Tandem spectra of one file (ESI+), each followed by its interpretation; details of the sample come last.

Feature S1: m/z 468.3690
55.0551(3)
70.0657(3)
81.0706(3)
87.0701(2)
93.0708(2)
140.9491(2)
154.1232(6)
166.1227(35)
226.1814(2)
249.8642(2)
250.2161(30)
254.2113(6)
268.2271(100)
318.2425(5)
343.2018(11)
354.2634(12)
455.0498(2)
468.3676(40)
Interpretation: Formula candidates: C27H50NO5+ 0.67. Assuming C27H50NO5+: fragments: 354.2634 C20H36NO4+, 268.2271 C16H30NO2+, 254.2113 C15H28NO2+, 250.2161 C16H28NO+, 166.1227 C10H16NO+, 154.1232 C9H16NO+. Retention time: 268 s.

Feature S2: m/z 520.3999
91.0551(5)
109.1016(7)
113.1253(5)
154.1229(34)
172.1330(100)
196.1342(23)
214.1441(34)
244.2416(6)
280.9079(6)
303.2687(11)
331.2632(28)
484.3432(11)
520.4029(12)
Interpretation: Formula candidates: C31H54NO5+ 0.86. Assuming C31H54NO5+: peaks explained: 331.2632 C22H35O2+, 303.2687 C21H35O+, 214.1441 C11H20NO3+, 196.1342 C11H18NO2+, 172.1330 C9H18NO2+, 154.1229 C9H16NO+, 109.1016 C8H13+, 91.0551 C7H7+. Retention time: 278 s.

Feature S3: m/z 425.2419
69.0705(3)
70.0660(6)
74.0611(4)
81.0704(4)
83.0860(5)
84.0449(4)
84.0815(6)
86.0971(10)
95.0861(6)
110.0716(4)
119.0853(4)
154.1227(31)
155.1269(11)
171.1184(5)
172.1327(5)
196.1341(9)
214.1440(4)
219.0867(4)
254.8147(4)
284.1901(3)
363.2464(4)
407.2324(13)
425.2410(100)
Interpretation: Neutral losses: H2O to 407.2324. Small ions: 154.1227 C9H16NO+, 119.0853 C9H11+, 110.0716 C5H8N3+, 95.0861 C7H11+, 86.0971 C5H12N+, 84.0449 C4H6NO+, 83.0860 C6H11+, 81.0704 C6H9+, 69.0705 C5H9+. Possible markers: 86.0971 (leucine or isoleucine immonium). Retention time: 261 s.

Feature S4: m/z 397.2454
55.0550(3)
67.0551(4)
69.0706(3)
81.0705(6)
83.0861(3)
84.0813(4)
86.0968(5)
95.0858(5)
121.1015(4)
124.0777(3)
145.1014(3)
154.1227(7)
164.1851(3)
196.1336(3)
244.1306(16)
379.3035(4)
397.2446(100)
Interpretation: Small ions: 154.1227 C9H16NO+, 145.1014 C11H13+, 121.1015 C9H13+, 95.0858 C7H11+, 86.0968 C5H12N+, 84.0813 C5H10N+, 83.0861 C6H11+, 81.0705 C6H9+, 69.0706 C5H9+. Possible markers: 86.0968 (leucine or isoleucine immonium), 84.0813 (lysine or pipecolate immonium). Retention time: 268 s.

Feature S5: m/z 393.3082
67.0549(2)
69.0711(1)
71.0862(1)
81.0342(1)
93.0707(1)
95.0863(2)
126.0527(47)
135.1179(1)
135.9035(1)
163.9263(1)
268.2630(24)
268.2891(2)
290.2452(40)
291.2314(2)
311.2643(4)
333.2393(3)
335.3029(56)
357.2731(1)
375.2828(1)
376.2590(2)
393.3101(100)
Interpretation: [M+Na]+ of C21H42N2O3; probably Myristamidopropyl betaine, CCCCCCCCCCCCCC(=O)NCCC[N+](C)(C)CC(=O)[O-] or a near isomer. (p = 0.73). Retention time: 282 s.
Peaks: 126.0527: C4H9NNaO2+; 268.2630: C17H34NO+; 290.2452: C17H33NNaO+; 333.2393: C19H34NaO3+ (loss of C2H8N2); 335.3029: C19H40N2NaO+ (loss of C2H2O2); 393.3101: C21H42N2NaO3+ (precursor)
Chance of each structure for C21H42N2O3 [M+Na]+: Myristamidopropyl betaine, CCCCCCCCCCCCCC(=O)NCCC[N+](C)(C)CC(=O)[O-] (73%); something else (27%)

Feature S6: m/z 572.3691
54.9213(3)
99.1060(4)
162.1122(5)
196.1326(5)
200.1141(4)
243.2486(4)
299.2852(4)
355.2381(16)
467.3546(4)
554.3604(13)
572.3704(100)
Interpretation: Tentative composition C32H50N3O6+. (p = 0.71). Retention time: 266 s.
Peaks: 162.1122: C7H16NO3+; 196.1326: C11H18NO2+; 355.2381: C22H31N2O2+; 554.3604: C32H48N3O5+ (loss of H2O); 572.3704: C32H50N3O6+ (precursor)

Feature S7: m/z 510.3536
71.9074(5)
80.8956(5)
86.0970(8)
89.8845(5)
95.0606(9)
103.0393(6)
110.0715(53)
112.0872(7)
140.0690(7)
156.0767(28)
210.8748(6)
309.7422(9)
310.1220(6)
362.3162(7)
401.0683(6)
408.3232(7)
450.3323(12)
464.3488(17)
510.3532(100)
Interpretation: Tentative composition C27H48N3O6+. (p = 0.62). Retention time: 260 s.
Peaks: 86.0970: C5H12N+; 95.0606: C5H7N2+; 103.0393: C4H7O3+; 110.0715: C5H8N3+; 112.0872: C5H10N3+; 156.0767: C6H10N3O2+; 362.3162: C22H40N3O+; 408.3232: C23H42N3O3+; 450.3323: C25H44N3O4+ (loss of C2H4O2); 464.3488: C26H46N3O4+ (loss of CH2O2); 510.3532: C27H48N3O6+ (precursor)

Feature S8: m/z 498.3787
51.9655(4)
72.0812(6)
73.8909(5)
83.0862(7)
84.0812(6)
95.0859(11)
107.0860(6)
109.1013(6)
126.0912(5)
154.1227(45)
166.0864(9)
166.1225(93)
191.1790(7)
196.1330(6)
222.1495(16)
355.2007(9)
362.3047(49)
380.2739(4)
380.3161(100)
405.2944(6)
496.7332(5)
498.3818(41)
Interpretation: Tentative composition C28H52NO6+. (p = 0.70). Retention time: 273 s.
Peaks: 72.0812: C4H10N+; 83.0862: C6H11+; 84.0812: C5H10N+; 95.0859: C7H11+; 107.0860: C8H11+; 109.1013: C8H13+; 126.0912: C7H12NO+; 154.1227: C9H16NO+; 166.0864: C9H12NO2+; 166.1225: C10H16NO+; 191.1790: C14H23+; 196.1330: C11H18NO2+; 222.1495: C13H20NO2+; 362.3047: C23H40NO2+; 380.3161: C23H42NO3+; 498.3818: C28H52NO6+ (precursor)
Chance of each structure: tris(3-carboxybutyl)-[(E)-tridec-4-enyl]azanium, CCCCCCCCC=CCCC[N+](CCC(C)C(=O)[O-])(CCC(C)C(=O)O)CCC(C)C(=O)O as [M+H]+ (10%); tris(4-carboxybutyl)-tridec-12-enylazanium, C=CCCCCCCCCCCC[N+](CCCCC(=O)[O-])(CCCCC(=O)O)CCCCC(=O)O as [M]+ (4%); something else (86%)

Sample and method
Organism: Homo sapiens
Acquired on: Q Exactive
Method: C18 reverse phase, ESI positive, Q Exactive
Clinical group: rheumatoid arthritis
Material: feces
Treatment: anti-inflammatory diet
Extract: methanol-water (1:1)
Time: visit T3
Title: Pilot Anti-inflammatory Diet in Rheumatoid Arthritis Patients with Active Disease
Keywords: rheumatoid arthritis, diet
Accession: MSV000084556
